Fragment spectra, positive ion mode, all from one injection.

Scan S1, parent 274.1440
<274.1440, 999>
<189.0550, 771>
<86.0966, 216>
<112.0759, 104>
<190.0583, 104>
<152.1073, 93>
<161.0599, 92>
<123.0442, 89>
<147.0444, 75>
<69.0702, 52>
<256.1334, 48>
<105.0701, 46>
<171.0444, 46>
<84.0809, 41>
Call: [M+H]+ of C16H19NO3; best candidate, uncertain: O=C(C=CC=Cc1ccc(O)c(O)c1)N1CCCCC1. Confidence 0.63. Elutes at 220 s.
Possible structures for C16H19NO3 [M+H]+ (probability): 0.63 O=C(C=CC=Cc1ccc(O)c(O)c1)N1CCCCC1; 0.37 not listed
Peaks: 69.0702 = C5H9+; 84.0809 = C5H10N+; 86.0966 = C5H12N+; 105.0701 = C8H9+; 112.0759 = C6H10NO+; 123.0442 = C7H7O2+; 147.0444 = C9H7O2+; 152.1073 = C9H14NO+; 161.0599 = C10H9O2+; 171.0444 = C11H7O2+; 189.0550 = C11H9O3+; 256.1334 = C16H18NO2+; 274.1440 = C16H20NO3+ (precursor)

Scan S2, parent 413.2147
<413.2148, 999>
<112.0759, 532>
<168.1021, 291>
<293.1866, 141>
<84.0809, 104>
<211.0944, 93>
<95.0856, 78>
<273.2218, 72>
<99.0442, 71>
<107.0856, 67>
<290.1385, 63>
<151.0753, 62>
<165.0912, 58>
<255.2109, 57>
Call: By mass alone: 112.0759 C6H10NO+, 107.0856 C8H11+, 99.0442 C5H7O2+, 95.0856 C7H11+, 84.0809 C5H10N+. Commonly read as 84.0809 (lysine or pipecolate immonium), though other structures fit. No confident formula. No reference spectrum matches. Elutes at 220 s.

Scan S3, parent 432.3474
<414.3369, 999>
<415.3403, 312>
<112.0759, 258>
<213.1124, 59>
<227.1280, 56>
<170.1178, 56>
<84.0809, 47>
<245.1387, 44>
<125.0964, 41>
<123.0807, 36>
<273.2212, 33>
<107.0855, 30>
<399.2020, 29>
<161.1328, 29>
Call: Tentatively CC1CNC2C(C)C3C(CC4C5CCC6CC(O)CCC6(C)C5CCC43C)OC2(O)C1 or a related isomer (C27H45NO3, [M+H]+). Class: Steroids and steroid derivatives. Confidence 0.51. Elutes at 221 s.
Possible structures for C27H45NO3 [M+H]+ (probability): 0.35 CC1CNC2C(C)C3C(CC4C5CCC6CC(O)CCC6(C)C5CCC43C)OC2(O)C1; 0.06 CC1CNC2(CC1O)OC1CC3C4CCC5CC(O)CCC5(C)C4CCC3(C)C1C2C; 0.03 Peimine, CC1CCC2N(C1)CC1C3CC4C(CC(O)C5CC(O)CCC54C)C3CCC1C2(C)O; 0.56 not listed
Peaks: 84.0809 = C5H10N+; 112.0759 = C6H10NO+; 125.0964 = C8H13O+; 170.1178 = C9H16NO2+; 414.3369 = C27H44NO2+

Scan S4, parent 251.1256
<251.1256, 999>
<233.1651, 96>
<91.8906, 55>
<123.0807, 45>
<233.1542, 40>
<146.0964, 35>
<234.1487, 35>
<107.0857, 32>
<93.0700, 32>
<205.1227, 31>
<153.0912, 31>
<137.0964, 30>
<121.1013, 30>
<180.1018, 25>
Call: The ion is C12H20NaO4+. Another ion of the same compound would help confirm this. Confidence 0.98. Elutes at 221 s.
Peaks: 93.0700 = C7H9+; 107.0857 = C8H11+; 121.1013 = C9H13+; 123.0807 = C8H11O+; 137.0964 = C9H13O+; 153.0912 = C9H13O2+; 251.1256 = C12H20NaO4+ (precursor)

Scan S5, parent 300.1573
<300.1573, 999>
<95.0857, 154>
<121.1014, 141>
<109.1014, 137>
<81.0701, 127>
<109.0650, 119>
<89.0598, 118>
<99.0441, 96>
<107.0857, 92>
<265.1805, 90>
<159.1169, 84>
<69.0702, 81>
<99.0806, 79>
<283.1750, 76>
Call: Ion C16H23NNaO3+, likely [M+Na]+ of C16H23NO3; structure open. Another ion of the same compound would help confirm this. Confidence 0.82. Elutes at 222 s.
Peaks: 69.0702 = C5H9+; 81.0701 = C6H9+; 95.0857 = C7H11+; 99.0441 = C5H7O2+; 99.0806 = C6H11O+; 107.0857 = C8H11+; 109.0650 = C7H9O+; 109.1014 = C8H13+; 121.1014 = C9H13+; 159.1169 = C12H15+; 300.1573 = C16H23NNaO3+ (precursor)

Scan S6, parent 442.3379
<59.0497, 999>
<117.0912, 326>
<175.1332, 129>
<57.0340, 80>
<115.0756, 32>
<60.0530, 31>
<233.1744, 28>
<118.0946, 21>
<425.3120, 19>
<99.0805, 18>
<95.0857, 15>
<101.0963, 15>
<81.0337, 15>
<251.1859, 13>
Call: Likely PPG (7), CC(O)COC(C)COC(C)COC(C)COC(C)COC(C)COC(C)CO (C21H44O8, [M+NH4]+). Class: Organooxygen compounds. Confidence 0.86. Elutes at 222 s.
Possible structures for C21H44O8 [M+NH4]+ (probability): 0.86 PPG (7), CC(O)COC(C)COC(C)COC(C)COC(C)COC(C)COC(C)CO; 0.03 CC(O)COCC(C)OCC(C)OCC(C)OCC(C)OCC(C)OCC(C)O; 0.11 not listed
Peaks: 57.0340 = C3H5O+; 59.0497 = C3H7O+; 117.0912 = C6H13O2+; 175.1332 = C9H19O3+

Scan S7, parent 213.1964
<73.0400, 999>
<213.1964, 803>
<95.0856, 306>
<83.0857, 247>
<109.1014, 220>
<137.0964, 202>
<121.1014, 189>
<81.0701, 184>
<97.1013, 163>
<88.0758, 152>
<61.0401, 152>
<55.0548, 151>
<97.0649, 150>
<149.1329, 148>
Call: Ion C12H25N2O+, likely [M+H]+ of C12H24N2O; structure open. Confidence 0.76. Elutes at 222 s.
Possible structures for C12H24N2O [M+H]+ (probability): 0.20 C=CCCCCCCCCCNC(N)=O (in silico); 0.80 not listed
Peaks: 55.0548 = C4H7+; 73.0400 = C2H5N2O+; 81.0701 = C6H9+; 83.0857 = C6H11+; 88.0758 = C4H10NO+; 95.0856 = C7H11+; 97.0649 = C6H9O+; 97.1013 = C7H13+; 109.1014 = C8H13+; 121.1014 = C9H13+; 149.1329 = C11H17+; 213.1964 = C12H25N2O+ (precursor)

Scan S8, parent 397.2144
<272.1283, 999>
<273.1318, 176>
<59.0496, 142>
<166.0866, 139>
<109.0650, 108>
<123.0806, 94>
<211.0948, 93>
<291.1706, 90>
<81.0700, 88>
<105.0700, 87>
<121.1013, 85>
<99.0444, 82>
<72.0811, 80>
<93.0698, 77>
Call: Tentative composition C23H29N2O4+. This scan alone may not settle the call. Confidence 0.69. Elutes at 223 s.
Peaks: 59.0496 = C3H7O+; 72.0811 = C4H10N+; 81.0700 = C6H9+; 93.0698 = C7H9+; 99.0444 = C5H7O2+; 105.0700 = C8H9+; 109.0650 = C7H9O+; 121.1013 = C9H13+; 123.0806 = C8H11O+; 166.0866 = C9H12NO2+; 272.1283 = C16H18NO3+; 291.1706 = C16H23N2O3+

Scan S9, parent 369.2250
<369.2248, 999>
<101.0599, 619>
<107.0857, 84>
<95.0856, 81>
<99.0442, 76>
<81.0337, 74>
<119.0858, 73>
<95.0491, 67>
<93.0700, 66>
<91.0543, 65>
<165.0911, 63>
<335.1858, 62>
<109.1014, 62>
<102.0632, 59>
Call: A weak lead: FA 18:1;O4, C18H34O6, [M+Na]+. Another ion of the same compound would help confirm this. Confidence 0.76. Elutes at 224 s.
Peaks: 81.0337 = C5H5O+; 91.0543 = C7H7+; 93.0700 = C7H9+; 95.0491 = C6H7O+; 95.0856 = C7H11+; 99.0442 = C5H7O2+; 101.0599 = C5H9O2+; 107.0857 = C8H11+; 109.1014 = C8H13+; 119.0858 = C9H11+; 165.0911 = C10H13O2+; 369.2248 = C18H34NaO6+ (precursor)

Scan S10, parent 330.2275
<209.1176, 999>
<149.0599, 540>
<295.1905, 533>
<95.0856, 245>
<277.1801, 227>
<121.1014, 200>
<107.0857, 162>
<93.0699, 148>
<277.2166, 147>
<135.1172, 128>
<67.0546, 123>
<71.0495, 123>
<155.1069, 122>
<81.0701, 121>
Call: Ion C17H32NO5+, likely [M+NH4]+ of C17H28O5; structure open. Confidence 0.77. Elutes at 224 s.
Peaks: 67.0546 = C5H7+; 71.0495 = C4H7O+; 81.0701 = C6H9+; 93.0699 = C7H9+; 95.0856 = C7H11+; 107.0857 = C8H11+; 121.1014 = C9H13+; 135.1172 = C10H15+; 149.0599 = C9H9O2+; 155.1069 = C9H15O2+; 277.1801 = C17H25O3+; 295.1905 = C17H27O4+

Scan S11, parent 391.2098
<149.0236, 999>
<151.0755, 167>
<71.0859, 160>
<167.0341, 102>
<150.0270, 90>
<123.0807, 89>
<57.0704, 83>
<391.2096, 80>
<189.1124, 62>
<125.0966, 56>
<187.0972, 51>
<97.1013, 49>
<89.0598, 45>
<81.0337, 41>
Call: Tentative composition C20H32NaO6+. Confidence 0.67. Elutes at 224 s.
Peaks: 57.0704 = C4H9+; 71.0859 = C5H11+; 81.0337 = C5H5O+; 89.0598 = C4H9O2+; 97.1013 = C7H13+; 123.0807 = C8H11O+; 125.0966 = C8H13O+; 149.0236 = C8H5O3+; 151.0755 = C9H11O2+; 167.0341 = C8H7O4+; 187.0972 = C9H15O4+; 189.1124 = C9H17O4+; 391.2096 = C20H32NaO6+ (precursor)

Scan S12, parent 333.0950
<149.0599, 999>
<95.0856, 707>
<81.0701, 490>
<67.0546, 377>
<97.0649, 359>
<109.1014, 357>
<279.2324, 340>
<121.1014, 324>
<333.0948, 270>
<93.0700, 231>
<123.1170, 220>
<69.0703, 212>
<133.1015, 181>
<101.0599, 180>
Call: By mass alone: 133.1015 C10H13+, 123.1170 C9H15+, 121.1014 C9H13+, 109.1014 C8H13+, 101.0599 C5H9O2+, 97.0649 C6H9O+, 95.0856 C7H11+, 93.0700 C7H9+, 81.0701 C6H9+, 69.0703 C5H9+, 67.0546 C5H7+. Tentative formulas, best first: C10H22O10P+, score 0.45. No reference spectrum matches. Elutes at 225 s.

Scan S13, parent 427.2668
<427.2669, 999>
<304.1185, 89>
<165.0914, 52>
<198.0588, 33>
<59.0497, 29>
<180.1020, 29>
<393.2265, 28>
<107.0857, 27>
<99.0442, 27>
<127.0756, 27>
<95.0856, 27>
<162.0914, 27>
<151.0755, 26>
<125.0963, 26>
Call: The ion is C21H40NaO7+. Another ion of the same compound would help confirm this. Confidence 0.93. Elutes at 225 s.
Peaks: 59.0497 = C3H7O+; 95.0856 = C7H11+; 99.0442 = C5H7O2+; 107.0857 = C8H11+; 125.0963 = C8H13O+; 127.0756 = C7H11O2+; 151.0755 = C9H11O2+; 165.0914 = C10H13O2+; 427.2669 = C21H40NaO7+ (precursor)

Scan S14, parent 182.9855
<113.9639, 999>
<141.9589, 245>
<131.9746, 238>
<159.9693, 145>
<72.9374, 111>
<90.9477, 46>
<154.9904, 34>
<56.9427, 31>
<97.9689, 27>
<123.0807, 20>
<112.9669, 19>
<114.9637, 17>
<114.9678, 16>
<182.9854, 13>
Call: Likely inorganic or metal-containing ion. Confidence 0.80. Elutes at 226 s.

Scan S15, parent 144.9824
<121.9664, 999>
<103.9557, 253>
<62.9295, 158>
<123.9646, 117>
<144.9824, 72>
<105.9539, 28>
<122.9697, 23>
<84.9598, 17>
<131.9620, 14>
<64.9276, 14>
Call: Likely inorganic or metal-containing ion. Confidence 0.80. Elutes at 226 s.

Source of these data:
Organism or sample type: Homo sapiens
Mass spectrometer: Q Exactive
Study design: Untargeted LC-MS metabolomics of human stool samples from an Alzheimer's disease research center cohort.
Material: stool
Study: U19 Stanford ADRC Samples
Keywords: metabolomics, stool samples
